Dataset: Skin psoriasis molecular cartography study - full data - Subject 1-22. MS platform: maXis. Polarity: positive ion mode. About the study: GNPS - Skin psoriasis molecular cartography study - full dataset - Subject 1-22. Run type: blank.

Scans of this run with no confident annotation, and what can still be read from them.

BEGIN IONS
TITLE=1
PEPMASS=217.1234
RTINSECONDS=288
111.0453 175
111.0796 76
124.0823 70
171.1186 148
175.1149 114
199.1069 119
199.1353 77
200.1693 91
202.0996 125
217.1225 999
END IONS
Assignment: Ion formula probably C14H17O2+. The call may need more than this one scan.

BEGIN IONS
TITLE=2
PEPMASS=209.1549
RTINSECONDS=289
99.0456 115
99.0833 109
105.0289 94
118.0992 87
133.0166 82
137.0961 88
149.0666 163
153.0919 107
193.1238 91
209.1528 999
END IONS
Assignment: Ion formula probably C13H21O2+. May be an in-source fragment.

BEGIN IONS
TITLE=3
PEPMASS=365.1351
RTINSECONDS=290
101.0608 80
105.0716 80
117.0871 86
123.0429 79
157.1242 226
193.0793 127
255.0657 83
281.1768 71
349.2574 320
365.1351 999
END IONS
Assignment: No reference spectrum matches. No confident formula. By mass alone: 101.0608 C5H9O2+.

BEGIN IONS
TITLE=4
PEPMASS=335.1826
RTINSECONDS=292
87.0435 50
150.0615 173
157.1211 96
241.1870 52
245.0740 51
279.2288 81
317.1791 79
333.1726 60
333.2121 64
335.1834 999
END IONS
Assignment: Ion formula probably C17H28NaO5+. Another ion of the same compound would help confirm this.

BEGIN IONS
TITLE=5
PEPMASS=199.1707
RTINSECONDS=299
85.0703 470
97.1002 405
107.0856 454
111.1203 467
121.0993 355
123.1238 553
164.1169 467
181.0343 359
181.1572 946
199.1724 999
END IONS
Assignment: Ion formula probably C12H23O2+. The call may need more than this one scan.

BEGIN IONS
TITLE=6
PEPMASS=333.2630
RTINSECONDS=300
149.0592 578
150.0599 75
183.1388 78 C11H19O2+
187.1330 128 C10H19O3+
201.1469 117 C11H21O3+
261.2217 79 C18H29O+ (H8O4 lost)
279.2316 999 C18H31O2+ (3 H2O lost)
280.2373 112
297.2414 145 C18H33O3+ (2 H2O lost)
331.2094 260
END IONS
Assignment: Likely formula C18H36O5 ([M+H]+, ion C18H37O5+).

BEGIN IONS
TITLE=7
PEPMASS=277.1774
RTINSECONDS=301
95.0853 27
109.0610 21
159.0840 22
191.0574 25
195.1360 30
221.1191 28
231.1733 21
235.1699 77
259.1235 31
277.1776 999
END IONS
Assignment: Ion formula probably C15H26NaO3+.

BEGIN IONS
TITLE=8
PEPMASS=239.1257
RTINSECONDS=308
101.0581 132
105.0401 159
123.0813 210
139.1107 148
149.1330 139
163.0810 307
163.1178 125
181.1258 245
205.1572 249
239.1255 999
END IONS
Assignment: Ion formula probably C13H19O4+. This scan alone may not settle the call.

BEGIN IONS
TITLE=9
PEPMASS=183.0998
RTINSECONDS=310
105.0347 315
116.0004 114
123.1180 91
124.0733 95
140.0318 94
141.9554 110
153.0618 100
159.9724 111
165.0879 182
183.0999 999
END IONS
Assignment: Ion formula probably C10H15O3+. The call may need more than this one scan.

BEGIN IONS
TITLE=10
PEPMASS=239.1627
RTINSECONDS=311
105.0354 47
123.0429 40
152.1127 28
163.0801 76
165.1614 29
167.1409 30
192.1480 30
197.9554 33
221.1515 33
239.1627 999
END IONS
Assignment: Ion formula probably C14H23O3+. The call may need more than this one scan.

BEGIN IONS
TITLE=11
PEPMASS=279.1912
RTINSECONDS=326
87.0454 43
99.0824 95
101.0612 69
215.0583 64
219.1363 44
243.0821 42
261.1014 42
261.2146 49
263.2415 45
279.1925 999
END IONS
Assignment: Composition C15H28NaO3+; not identified further. Another ion of the same compound would help confirm this.

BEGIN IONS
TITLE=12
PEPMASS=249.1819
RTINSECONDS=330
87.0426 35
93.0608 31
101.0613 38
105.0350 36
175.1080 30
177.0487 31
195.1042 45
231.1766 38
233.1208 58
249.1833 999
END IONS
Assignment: Ion formula probably C14H26NaO2+. Another ion of the same compound would help confirm this.

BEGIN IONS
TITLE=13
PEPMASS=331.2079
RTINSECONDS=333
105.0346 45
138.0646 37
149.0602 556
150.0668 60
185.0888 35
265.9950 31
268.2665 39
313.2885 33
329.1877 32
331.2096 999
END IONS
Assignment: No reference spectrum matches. No confident formula.

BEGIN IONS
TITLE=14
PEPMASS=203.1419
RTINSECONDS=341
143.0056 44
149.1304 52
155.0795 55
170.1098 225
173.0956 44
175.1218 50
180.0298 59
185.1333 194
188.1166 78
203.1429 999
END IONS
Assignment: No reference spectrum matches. No confident formula.

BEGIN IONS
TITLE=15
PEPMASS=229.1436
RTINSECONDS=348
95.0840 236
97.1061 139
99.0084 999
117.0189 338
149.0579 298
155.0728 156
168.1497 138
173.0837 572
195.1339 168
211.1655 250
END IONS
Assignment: Likely formula C12H20O4 ([M+H]+, ion C12H21O4+). Some main peaks are unassigned, so the spectrum may be mixed.

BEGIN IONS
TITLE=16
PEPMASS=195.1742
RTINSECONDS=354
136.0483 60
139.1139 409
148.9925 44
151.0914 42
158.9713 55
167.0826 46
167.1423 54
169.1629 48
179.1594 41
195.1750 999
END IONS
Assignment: Ion formula probably C13H23O+. This scan alone may not settle the call.

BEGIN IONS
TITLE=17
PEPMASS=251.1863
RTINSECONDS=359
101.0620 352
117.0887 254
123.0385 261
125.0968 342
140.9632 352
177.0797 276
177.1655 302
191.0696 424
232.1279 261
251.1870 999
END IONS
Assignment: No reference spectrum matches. No confident formula.

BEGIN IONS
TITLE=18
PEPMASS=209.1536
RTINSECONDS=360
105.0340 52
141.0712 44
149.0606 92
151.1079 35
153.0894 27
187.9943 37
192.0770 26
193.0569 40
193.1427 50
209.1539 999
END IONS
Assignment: Ion formula probably C13H21O2+. The call may need more than this one scan.

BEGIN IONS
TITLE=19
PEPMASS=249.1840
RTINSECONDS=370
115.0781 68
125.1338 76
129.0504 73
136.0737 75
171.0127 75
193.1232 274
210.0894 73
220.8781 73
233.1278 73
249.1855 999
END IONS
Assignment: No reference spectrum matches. Formula candidates: C16H25O2+ (28% of fragment height).

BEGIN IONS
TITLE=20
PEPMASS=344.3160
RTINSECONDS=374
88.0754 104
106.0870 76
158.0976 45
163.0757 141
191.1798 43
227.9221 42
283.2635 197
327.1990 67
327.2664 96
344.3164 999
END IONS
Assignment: Composition C20H42NO3+; not identified further.

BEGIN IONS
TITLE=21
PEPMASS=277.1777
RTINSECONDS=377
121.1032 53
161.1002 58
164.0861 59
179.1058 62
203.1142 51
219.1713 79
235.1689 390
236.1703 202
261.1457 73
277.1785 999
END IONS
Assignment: Composition C17H25O3+; not identified further. This scan alone may not settle the call.

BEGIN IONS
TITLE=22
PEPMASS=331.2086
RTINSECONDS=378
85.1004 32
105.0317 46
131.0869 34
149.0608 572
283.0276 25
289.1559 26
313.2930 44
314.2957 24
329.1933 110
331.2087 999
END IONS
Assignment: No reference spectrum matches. No confident formula. By mass alone: 85.1004 C6H13+.

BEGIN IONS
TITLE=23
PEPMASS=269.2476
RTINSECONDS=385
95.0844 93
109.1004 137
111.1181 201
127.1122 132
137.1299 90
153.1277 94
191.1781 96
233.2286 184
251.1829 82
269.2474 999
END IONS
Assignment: Composition C17H33O2+; not identified further.

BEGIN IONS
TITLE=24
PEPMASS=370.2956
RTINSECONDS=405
93.0678 53
121.0642 136 C8H9O+
127.1476 54 C9H19+
133.0851 109
165.0939 58
227.1283 999 C12H19O4+
228.1353 108
324.3239 133
353.2685 118 C21H37O4+ (NH3 lost)
370.2993 90
END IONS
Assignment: Tentatively CCCCCCC(C)(C)c1ccc(OCCOCCOCCO)cc1 or a related isomer (C21H36O4, [M+NH4]+).
Chance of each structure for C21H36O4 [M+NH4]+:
CCCCCCC(C)(C)c1ccc(OCCOCCOCCO)cc1: 0.43
2-[2-[2-(4-nonylphenoxy)ethoxy]ethoxy]ethanol, CCCCCCCCCc1ccc(OCCOCCOCCO)cc1: 0.03
not listed: 0.54

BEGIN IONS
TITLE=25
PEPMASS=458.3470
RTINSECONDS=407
121.0650 369 C8H9O+
133.0867 283
165.0888 195
209.1252 137
247.2095 123
315.1825 486
316.1817 204
441.3212 999 C25H45O6+ (NH3 lost)
442.3269 250
458.3470 476 C25H48NO6+ (precursor)
END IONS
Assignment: Likely formula C25H44O6 ([M+NH4]+, ion C25H48NO6+). This scan alone may not settle the call.
Chance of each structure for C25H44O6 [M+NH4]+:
CCCCCCC(C)(C)c1ccc(OCCOCCOCCOCCOCCO)cc1: 0.36
CCCCCCCCCc1ccc(OCCOCCOCCOCCOCCO)cc1: 0.04
CCC(C)CCC(CC)c1ccc(OCCOCCOCCOCCOCCO)cc1: 0.03
CCCCCC(C)(CC)c1ccc(OCCOCCOCCOCCOCCO)cc1: 0.03
not listed: 0.54

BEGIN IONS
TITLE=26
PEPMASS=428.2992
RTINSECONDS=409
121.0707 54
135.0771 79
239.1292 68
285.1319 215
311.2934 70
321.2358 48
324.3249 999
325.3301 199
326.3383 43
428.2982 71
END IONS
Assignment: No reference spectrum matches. Formula candidates: C23H42NO6+ (50% of fragment height).

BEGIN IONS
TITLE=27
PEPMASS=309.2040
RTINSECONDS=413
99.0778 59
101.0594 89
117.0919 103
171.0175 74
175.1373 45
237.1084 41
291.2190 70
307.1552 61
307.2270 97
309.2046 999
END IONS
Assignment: Ion formula probably C18H29O4+. The call may need more than this one scan.

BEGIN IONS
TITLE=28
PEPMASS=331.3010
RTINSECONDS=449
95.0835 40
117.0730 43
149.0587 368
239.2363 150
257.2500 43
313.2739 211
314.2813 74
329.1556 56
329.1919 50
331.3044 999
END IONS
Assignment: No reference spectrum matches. No confident formula.

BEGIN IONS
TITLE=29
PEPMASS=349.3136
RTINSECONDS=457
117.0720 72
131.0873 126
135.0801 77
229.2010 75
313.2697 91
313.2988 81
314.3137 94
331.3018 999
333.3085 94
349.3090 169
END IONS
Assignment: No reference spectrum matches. No confident formula. Neutral losses: H2O to 331.3018.

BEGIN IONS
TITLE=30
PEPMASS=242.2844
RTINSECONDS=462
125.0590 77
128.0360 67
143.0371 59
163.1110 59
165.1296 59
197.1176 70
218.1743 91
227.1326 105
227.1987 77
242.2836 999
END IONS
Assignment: Ion formula probably C16H36N+.

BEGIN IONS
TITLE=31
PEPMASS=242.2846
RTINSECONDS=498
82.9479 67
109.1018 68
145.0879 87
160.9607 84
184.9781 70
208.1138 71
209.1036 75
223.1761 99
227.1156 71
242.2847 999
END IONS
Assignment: Ion formula probably C16H36N+. This scan alone may not settle the call.

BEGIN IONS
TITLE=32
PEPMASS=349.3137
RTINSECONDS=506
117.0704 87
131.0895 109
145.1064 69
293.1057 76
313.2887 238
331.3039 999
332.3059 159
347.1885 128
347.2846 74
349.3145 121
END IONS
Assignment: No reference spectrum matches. No confident formula. Neutral losses: H2O to 331.3039. By mass alone: 117.0704 C9H9+.
